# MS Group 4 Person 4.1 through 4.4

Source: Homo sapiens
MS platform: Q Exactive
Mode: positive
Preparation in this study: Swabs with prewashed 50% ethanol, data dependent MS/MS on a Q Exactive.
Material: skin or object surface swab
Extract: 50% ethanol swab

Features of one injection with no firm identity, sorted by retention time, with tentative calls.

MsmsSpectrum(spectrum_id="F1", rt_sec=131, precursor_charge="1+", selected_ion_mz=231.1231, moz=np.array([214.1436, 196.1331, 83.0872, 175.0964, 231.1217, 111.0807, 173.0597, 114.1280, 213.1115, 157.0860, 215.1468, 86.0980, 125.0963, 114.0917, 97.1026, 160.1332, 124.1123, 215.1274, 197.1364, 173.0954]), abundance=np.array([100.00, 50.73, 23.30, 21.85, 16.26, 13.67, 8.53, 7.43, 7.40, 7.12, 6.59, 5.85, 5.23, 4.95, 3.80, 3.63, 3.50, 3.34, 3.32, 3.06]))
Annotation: Tentative composition C11H19O5+. This scan alone may not settle the call. Much of the strong signal is not assigned to this ion.

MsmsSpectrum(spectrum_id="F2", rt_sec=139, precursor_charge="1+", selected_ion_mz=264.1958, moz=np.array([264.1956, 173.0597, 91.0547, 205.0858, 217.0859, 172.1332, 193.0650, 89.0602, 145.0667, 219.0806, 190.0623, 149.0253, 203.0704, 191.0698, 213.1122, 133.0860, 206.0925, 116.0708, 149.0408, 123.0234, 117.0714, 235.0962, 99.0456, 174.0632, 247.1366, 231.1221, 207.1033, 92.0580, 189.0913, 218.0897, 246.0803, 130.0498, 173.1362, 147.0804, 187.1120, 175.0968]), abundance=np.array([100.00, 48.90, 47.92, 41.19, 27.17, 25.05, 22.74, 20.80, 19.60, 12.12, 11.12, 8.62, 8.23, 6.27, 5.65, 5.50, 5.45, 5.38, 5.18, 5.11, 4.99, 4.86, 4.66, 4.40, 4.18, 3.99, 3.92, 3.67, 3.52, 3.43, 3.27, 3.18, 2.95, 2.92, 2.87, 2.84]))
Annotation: Ion C16H26NO2+, likely [M]+ of C16H26NO2; structure open.

MsmsSpectrum(spectrum_id="F3", rt_sec=151, precursor_charge="1+", selected_ion_mz=371.2250, moz=np.array([89.0602, 133.1029, 133.0875, 137.0961, 191.1429, 209.1535, 103.0757, 177.1121, 149.1324, 165.1274, 134.1046, 147.1017, 135.0804, 107.0859, 85.0290, 87.0446, 349.6998, 121.1013, 371.2295, 90.0635, 210.1575, 192.1464, 173.1326, 109.1015, 134.0896, 109.0651, 135.1168, 85.0402, 138.0994, 211.1693, 86.0606, 327.2071, 119.0859, 151.1117, 193.1594, 81.0705]), abundance=np.array([100.00, 67.14, 63.09, 35.79, 31.91, 31.64, 20.79, 15.37, 10.20, 9.06, 9.00, 8.51, 7.47, 7.28, 6.73, 6.65, 6.38, 6.33, 5.70, 5.41, 5.17, 5.10, 4.99, 4.88, 4.86, 4.62, 4.60, 4.40, 4.26, 4.14, 4.10, 3.80, 3.79, 3.67, 3.63, 3.21]), assignment=["C4H9O2+", "", "", "C9H13O+", "C13H19O+", "C13H21O2+", "C5H11O2+", "", "C11H17+", "C11H17O+", "", "C7H15O3+", "C9H11O+", "C8H11+", "C4H5O2+", "C4H7O2+", "", "C9H13+", "precursor", "", "", "", "C13H17+", "C8H13+", "", "C7H9O+", "C10H15+", "", "", "C13H23O2+", "", "", "", "", "", ""])
Annotation: [M+H]+ of C16H34O9; best candidate, uncertain: Octaethylene glycol, OCCOCCOCCOCCOCCOCCOCCOCCO.
Structure candidates for C16H34O9 [M+H]+, most likely first: Octaethylene glycol, OCCOCCOCCOCCOCCOCCOCCOCCO 60%; not listed 40%
